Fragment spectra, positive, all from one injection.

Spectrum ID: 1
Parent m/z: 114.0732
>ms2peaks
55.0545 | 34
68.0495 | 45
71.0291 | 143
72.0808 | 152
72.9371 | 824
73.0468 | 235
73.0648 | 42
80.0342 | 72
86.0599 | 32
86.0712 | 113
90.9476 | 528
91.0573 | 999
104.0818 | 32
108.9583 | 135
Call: Unknown. Elutes at 713 s.

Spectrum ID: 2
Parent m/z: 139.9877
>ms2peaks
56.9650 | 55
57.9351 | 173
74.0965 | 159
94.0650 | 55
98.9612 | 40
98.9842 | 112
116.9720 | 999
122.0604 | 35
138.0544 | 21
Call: Likely inorganic or metal-containing ion. Estimated probability 0.80. Elutes at 713 s.

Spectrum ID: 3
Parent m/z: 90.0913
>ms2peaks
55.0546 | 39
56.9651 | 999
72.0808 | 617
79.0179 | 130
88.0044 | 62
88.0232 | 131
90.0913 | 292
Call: Composition C4H12NO+; not identified further. Much of the strong signal is not assigned to this ion. Elutes at 714 s.

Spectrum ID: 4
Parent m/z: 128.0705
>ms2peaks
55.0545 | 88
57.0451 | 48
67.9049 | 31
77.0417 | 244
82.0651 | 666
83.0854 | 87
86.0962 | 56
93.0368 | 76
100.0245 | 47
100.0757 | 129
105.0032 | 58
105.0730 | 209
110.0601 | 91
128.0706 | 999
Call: Precursor loses H2O to 110.0601, CO to 100.0757, CH2O2 to 82.0651. By mass alone: 110.0601 C6H8NO+, 100.0757 C5H10NO+, 82.0651 C5H8N+, 57.0451 C2H5N2+, 55.0545 C4H7+. Elutes at 715 s.

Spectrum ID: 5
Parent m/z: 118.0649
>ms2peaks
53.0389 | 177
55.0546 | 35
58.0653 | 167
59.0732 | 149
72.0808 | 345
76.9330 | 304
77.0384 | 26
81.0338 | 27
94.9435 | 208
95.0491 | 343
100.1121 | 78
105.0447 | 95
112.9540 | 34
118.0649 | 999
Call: Composition C8H8N+; not identified further. Elutes at 715 s.

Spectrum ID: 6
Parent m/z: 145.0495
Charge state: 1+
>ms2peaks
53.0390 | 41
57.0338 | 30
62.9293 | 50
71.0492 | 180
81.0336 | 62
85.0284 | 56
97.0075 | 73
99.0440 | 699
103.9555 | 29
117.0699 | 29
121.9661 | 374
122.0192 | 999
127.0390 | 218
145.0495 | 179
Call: Composition C6H9O4+; not identified further. May be an in-source fragment. Elutes at 717 s.

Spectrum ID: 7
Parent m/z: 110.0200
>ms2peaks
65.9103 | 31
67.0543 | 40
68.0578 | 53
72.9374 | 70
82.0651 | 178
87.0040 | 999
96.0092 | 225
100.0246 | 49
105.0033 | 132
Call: Reads as magnesium adduct ion (MgC2H4N3O+). A better scan would help confirm this. Estimated probability 0.90. Elutes at 717 s.

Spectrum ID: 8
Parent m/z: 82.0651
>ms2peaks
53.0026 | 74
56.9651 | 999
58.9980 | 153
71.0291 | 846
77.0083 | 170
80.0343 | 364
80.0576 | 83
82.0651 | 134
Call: Composition C5H8N+; not identified further. This ion alone may not settle the call. Much of the strong signal is not assigned to this ion. Elutes at 718 s.

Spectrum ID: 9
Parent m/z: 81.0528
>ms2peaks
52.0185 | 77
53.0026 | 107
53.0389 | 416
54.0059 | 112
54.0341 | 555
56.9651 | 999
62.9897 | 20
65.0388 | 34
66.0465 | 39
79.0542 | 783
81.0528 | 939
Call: Unassigned. Elutes at 718 s.

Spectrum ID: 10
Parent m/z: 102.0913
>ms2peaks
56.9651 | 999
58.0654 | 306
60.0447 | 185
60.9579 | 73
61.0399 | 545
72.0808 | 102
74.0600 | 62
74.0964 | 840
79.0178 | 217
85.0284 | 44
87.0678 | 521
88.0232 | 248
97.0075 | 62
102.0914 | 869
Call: Composition C5H12NO+; not identified further. Elutes at 718 s.

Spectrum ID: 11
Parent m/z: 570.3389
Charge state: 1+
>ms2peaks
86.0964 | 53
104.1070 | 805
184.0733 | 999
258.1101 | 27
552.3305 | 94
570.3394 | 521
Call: A weak lead: LPC 18:1;O3, C26H52NO10P, [M+H]+. Estimated probability 0.95. Elutes at 718 s.
Assigned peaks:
86.0964: C5H12N+
104.1070: C5H14NO+
184.0733: C5H15NO4P+
552.3305: C26H51NO9P+ loss of H2O
570.3394: C26H53NO10P+ precursor

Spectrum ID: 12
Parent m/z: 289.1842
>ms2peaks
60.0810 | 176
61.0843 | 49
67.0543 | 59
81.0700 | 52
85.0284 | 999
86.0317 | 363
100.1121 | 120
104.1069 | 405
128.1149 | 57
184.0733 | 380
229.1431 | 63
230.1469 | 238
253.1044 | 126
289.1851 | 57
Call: By mass alone: 104.1069 C5H14NO+, 100.1121 C6H14N+, 85.0284 C4H5O2+, 81.0700 C6H9+, 67.0543 C5H7+, 60.0810 C3H10N+. Commonly read as 104.1069 (choline), 85.0284 (the acylcarnitine marker), though other structures fit. Elutes at 719 s.

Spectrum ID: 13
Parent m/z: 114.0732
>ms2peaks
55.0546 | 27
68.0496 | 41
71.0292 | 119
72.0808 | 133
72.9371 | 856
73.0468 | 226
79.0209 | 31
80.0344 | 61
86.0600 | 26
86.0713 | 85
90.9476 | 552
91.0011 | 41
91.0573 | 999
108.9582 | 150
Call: No annotation. Elutes at 719 s.

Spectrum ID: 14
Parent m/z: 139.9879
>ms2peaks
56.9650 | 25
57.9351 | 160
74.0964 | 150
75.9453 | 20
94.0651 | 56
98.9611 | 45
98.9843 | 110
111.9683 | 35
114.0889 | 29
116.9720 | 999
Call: Likely inorganic or metal-containing ion. Estimated probability 0.80. Elutes at 720 s.

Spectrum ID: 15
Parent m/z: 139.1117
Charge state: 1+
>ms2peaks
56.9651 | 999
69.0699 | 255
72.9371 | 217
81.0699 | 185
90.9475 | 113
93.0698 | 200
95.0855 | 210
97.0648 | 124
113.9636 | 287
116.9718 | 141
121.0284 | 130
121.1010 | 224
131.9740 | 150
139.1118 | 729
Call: Composition C9H15O+; not identified further. Much of the strong signal is not assigned to this ion. Elutes at 722 s.

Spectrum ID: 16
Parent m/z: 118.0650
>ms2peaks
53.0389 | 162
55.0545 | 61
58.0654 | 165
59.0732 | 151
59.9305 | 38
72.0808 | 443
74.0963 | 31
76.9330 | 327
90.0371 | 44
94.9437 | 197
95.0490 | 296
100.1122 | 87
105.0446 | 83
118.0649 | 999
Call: Composition C8H8N+; not identified further. Elutes at 723 s.

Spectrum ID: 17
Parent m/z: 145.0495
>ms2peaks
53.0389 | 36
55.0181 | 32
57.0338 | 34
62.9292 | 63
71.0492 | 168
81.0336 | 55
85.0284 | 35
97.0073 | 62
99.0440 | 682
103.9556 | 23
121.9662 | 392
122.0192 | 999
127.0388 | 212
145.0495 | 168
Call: Composition C6H9O4+; not identified further. May be an in-source fragment. Much of the strong signal is not assigned to this ion. Elutes at 723 s.

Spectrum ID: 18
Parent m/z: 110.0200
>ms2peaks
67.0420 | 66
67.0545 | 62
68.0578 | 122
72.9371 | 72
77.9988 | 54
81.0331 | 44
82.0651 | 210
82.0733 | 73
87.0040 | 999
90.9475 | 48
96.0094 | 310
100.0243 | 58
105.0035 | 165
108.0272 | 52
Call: Reads as magnesium adduct ion (MgC2H4N3O+). A better scan would help confirm this. Estimated probability 0.90. Elutes at 724 s.

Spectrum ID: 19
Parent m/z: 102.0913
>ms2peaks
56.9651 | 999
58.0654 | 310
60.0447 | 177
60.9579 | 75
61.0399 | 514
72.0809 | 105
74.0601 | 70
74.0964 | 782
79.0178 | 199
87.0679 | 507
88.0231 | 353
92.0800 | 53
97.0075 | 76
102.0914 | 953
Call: Composition C5H12NO+; not identified further. Elutes at 725 s.

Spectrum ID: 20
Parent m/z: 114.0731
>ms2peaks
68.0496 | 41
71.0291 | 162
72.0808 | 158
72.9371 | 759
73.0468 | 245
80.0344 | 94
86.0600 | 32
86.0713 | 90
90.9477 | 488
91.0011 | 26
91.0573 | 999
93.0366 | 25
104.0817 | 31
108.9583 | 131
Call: Not annotated. Elutes at 726 s.

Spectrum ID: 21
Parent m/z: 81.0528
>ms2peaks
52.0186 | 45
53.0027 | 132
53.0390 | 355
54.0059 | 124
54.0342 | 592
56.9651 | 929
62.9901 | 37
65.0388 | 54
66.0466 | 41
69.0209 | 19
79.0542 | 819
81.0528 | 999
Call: No confident match or formula. Elutes at 726 s.

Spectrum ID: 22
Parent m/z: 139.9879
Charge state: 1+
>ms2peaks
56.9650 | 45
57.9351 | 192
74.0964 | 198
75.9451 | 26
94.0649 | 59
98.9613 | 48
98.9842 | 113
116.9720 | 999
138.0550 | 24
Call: Likely inorganic or metal-containing ion. Estimated probability 0.80. Elutes at 727 s.

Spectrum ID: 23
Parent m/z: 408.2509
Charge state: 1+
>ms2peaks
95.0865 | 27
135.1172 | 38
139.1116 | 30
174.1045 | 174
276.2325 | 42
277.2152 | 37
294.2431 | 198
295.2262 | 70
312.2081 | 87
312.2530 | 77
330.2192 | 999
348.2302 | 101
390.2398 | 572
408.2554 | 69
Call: Candidate ion formulas, none certain: C19H39NO6P+ 0.74. If right, neutral C19H38NO6P, [M+H]+. Assuming C19H39NO6P+: fragments: 390.2398 C19H37NO5P+, 348.2302 C17H35NO4P+, 330.2192 C17H33NO3P+, 312.2530 C18H34NO3+, 295.2262 C18H31O3+, 294.2431 C18H32NO2+, 276.2325 C18H30NO+. Precursor loses H2O to 390.2398, C2H4O2 to 348.2302. Elutes at 728 s.

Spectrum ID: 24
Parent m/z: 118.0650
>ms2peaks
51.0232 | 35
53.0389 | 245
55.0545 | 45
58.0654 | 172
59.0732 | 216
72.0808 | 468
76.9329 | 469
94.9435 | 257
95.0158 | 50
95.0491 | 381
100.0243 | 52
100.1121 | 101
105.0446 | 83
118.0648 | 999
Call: Composition C8H8N+; not identified further. Elutes at 729 s.

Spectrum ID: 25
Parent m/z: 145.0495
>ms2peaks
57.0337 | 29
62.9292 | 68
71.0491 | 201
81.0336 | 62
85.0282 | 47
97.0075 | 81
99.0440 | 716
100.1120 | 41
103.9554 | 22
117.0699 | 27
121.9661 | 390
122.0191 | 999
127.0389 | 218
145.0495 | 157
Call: Composition C6H9O4+; not identified further. May be an in-source fragment. Much of the strong signal is not assigned to this ion. Elutes at 730 s.

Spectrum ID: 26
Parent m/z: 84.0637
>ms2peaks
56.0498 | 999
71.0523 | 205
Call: Tentative composition C4H7N2+. What was isolated is the M+1 isotope of that ion. Estimated probability 0.82. Elutes at 731 s.

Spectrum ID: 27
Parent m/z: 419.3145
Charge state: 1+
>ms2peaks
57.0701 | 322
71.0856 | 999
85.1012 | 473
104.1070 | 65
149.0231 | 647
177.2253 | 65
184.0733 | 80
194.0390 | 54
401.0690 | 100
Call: Likely formula C26H42O4 ([M+H]+, ion C26H43O4+). Estimated probability 0.96. Elutes at 732 s.
Candidates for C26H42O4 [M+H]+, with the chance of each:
Diisononyl phthalate, CC(C)CCCCCCOC(=O)c1ccccc1C(=O)OCCCCCCC(C)C, p=30%
Bis(3,5,5-trimethylhexyl) phthalate, CC(CCOC(=O)c1ccccc1C(=O)OCCC(C)CC(C)(C)C)CC(C)(C)C, p=5%
bis(2,4-dimethylheptyl) benzene-1,2-dicarboxylate, CCCC(C)CC(C)COC(=O)c1ccccc1C(=O)OCC(C)CC(C)CCC, p=3%
other, p=62%
Assigned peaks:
57.0701: C4H9+
71.0856: C5H11+
85.1012: C6H13+
149.0231: C8H5O3+

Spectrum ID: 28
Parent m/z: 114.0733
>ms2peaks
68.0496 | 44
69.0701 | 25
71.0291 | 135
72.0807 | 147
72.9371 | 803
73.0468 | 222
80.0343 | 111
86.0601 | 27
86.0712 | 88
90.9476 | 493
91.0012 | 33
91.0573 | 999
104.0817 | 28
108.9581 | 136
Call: No annotation. Elutes at 732 s.

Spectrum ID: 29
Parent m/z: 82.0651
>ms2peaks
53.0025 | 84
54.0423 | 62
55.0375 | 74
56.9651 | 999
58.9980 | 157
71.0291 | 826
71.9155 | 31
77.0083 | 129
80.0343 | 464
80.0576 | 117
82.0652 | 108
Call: Composition C5H8N+; not identified further. This ion alone may not settle the call. Much of the strong signal is not assigned to this ion. Elutes at 732 s.

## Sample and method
Organism or sample type: Homo sapiens
Material: cord serum
Method: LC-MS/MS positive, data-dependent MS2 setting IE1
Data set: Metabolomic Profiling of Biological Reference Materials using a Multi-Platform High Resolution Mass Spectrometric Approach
Tags: Metabolomics, Biofluid
Accession: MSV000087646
